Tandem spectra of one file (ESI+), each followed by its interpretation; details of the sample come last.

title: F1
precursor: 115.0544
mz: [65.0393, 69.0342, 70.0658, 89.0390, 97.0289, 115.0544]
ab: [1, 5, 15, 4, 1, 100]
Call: Small ions: 89.0390 C7H5+, 65.0393 C5H5+. No confident formula. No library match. CE 27.5.

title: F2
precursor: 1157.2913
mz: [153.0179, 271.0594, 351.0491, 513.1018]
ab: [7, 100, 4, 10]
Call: [M+H]+ of C60H52O24; a weak lead is O=C(OCC1OC(Oc2cc(O)c3c(=O)cc(-c4ccc(O)cc4)oc3c2)C(O)C(O)C1O)C1C(C(=O)OCC2OC(Oc3cc(O)c4c(=O)cc(-c5ccc(O)cc5)oc4c3)C(O)C(O)C2O)C(c2ccc(O)cc2)C1c1ccc(O)cc1 or something close to it. Estimated probability 0.50. CE 27.5.
Peak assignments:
  153.0179 = C7H5O4+
  271.0594 = C15H11O5+
  513.1018 = C25H21O12+
Candidates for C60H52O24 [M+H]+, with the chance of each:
  O=C(OCC1OC(Oc2cc(O)c3c(=O)cc(-c4ccc(O)cc4)oc3c2)C(O)C(O)C1O)C1C(C(=O)OCC2OC(Oc3cc(O)c4c(=O)cc(-c5ccc(O)cc5)oc4c3)C(O)C(O)C2O)C(c2ccc(O)cc2)C1c1ccc(O)cc1: 0.40
  something else: 0.60

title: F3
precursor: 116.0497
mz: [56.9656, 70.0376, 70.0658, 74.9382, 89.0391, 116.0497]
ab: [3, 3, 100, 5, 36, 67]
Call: Ion formula probably C8H6N+. This spectrum alone may not be enough to confirm it. CE 27.5.

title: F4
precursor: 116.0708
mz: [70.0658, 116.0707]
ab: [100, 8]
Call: Likely formula C5H9NO2 ([M+H]+, ion C5H10NO2+). Class: Carboxylic acids and derivatives. Estimated probability 0.88. CE 27.5.
Peak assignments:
  70.0658 = C4H8N+ (loss of CH2O2)
  116.0707 = precursor
Candidates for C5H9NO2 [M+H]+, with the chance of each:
  Proline, O=C(O)C1CCCN1: 0.39
  2-amino-3-methylbut-3-enoic acid, C=C(C)C(N)C(=O)O: 0.04
  Allylglycine, C=CCC(N)C(=O)O: 0.04
  something else: 0.53

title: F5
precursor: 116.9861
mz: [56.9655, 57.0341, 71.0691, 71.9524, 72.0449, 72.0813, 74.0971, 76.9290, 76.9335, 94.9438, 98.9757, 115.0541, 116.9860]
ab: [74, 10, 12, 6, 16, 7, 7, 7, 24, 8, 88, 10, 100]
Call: Likely inorganic or metal-containing ion. Estimated probability 0.80. CE 27.5.

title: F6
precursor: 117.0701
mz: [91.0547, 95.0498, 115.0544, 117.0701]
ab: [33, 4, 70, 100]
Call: Ion formula C9H9+; adduct and structure open. CE 27.5.

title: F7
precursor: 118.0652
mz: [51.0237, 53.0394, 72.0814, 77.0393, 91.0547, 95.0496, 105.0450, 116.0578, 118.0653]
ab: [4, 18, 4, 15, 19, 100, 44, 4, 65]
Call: Ion formula probably C8H8N+. Some main peaks are unassigned, so the spectrum may be mixed. CE 27.5.

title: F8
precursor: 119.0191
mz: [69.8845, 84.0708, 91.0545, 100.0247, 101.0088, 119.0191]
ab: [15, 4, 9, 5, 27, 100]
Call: Mass differences fit H2O to 101.0088. No confident formula. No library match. CE 27.5.

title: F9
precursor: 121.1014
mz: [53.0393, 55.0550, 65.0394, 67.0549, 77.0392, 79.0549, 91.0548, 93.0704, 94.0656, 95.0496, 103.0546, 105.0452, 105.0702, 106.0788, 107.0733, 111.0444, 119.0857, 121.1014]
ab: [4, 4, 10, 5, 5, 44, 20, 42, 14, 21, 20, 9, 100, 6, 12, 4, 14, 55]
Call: Ion formula probably C9H13+. Estimated probability 0.81. CE 27.5.
Peak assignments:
  53.0393 = C4H5+ (loss of C5H8)
  55.0550 = C4H7+ (loss of C5H6)
  65.0394 = C5H5+ (loss of C4H8)
  67.0549 = C5H7+ (loss of C4H6)
  77.0392 = C6H5+ (loss of C3H8)
  79.0549 = C6H7+ (loss of C3H6)
  91.0548 = C7H7+ (loss of C2H6)
  93.0704 = C7H9+ (loss of C2H4)
  105.0702 = C8H9+ (loss of CH4)
  121.1014 = precursor
Candidates, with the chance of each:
  2,6-dimethylhept-5-en-3-yn-2-ol, CC(C)=CC#CC(C)(C)O as [M+H-H2O]+: 0.09
  1,2,4-Trimethylbenzene, Cc1ccc(C)c(C)c1 as [M+H]+: 0.05
  2-methylocta-3,5,7-trien-2-ol, C=CC=CC=CC(C)(C)O as [M+H-H2O]+: 0.03
  something else: 0.83

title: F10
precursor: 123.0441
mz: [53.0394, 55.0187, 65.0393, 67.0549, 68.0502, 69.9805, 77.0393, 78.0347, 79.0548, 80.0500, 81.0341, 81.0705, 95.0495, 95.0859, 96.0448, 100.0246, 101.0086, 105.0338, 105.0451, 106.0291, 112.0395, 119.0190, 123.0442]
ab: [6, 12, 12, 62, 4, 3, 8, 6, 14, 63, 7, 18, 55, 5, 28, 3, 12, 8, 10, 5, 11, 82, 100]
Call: Likely formula C7H6O2 ([M+H]+, ion C7H7O2+). CE 27.5.

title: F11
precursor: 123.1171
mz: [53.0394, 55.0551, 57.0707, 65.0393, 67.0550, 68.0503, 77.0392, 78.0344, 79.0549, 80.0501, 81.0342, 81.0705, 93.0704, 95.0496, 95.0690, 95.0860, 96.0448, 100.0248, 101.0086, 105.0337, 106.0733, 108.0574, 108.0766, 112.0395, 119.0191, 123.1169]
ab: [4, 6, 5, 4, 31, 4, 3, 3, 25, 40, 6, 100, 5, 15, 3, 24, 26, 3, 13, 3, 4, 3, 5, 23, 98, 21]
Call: Ion formula probably C9H15+. This spectrum alone may not be enough to confirm it. CE 27.5.

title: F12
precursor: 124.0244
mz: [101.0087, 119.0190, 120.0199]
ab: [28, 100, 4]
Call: Probably not a sample metabolite as such: magnesium adduct ion, MgC4H6NO2+. Estimated probability 0.91. CE 27.5.

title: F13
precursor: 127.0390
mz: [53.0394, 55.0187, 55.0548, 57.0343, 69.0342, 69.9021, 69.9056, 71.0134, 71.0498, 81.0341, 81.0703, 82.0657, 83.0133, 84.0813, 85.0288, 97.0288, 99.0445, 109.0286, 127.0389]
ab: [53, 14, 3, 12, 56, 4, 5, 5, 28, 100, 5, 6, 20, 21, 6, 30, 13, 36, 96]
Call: Mass differences fit H2O to 109.0286, CH2O to 97.0288, CH2O2 to 81.0341, C2H2O3 to 53.0394. Small ions: 109.0286 C6H5O2+, 99.0445 C5H7O2+, 97.0288 C5H5O2+, 85.0288 C4H5O2+, 83.0133 C4H3O2+, 81.0341 C5H5O+, 71.0498 C4H7O+, 69.0342 C4H5O+, 57.0343 C3H5O+, 55.0187 C3H3O+, 53.0394 C4H5+. No confident formula. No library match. CE 27.5.

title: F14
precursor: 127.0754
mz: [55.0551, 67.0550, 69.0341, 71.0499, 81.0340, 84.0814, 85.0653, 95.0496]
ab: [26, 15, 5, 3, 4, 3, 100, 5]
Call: Likely formula C7H10O2 ([M+H]+, ion C7H11O2+). Estimated probability 0.82. CE 27.5.
Peak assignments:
  55.0551 = C4H7+ (loss of C3H4O2)
  67.0550 = C5H7+ (loss of C2H4O2)
  69.0341 = C4H5O+ (loss of C3H6O)
  81.0340 = C5H5O+ (loss of C2H6O)
  85.0653 = C5H9O+ (loss of C2H2O)
  95.0496 = C6H7O+ (loss of CH4O)

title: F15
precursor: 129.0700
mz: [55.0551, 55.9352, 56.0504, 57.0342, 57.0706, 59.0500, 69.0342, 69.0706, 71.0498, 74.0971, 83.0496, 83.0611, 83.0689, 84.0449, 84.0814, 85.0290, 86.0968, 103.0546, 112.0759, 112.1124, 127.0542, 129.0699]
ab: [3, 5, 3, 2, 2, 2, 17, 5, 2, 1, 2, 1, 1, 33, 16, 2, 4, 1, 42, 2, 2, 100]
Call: No confident formula. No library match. CE 27.5.

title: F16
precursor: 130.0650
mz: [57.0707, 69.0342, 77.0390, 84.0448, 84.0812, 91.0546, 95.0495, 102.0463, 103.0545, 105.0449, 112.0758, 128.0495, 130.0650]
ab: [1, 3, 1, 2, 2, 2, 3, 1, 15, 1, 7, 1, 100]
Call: Ion formula probably C9H8N+. This spectrum alone may not be enough to confirm it. CE 27.5.

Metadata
Species named by the depositors: Clematis chinensis
Instrument: Q Exactive
Project: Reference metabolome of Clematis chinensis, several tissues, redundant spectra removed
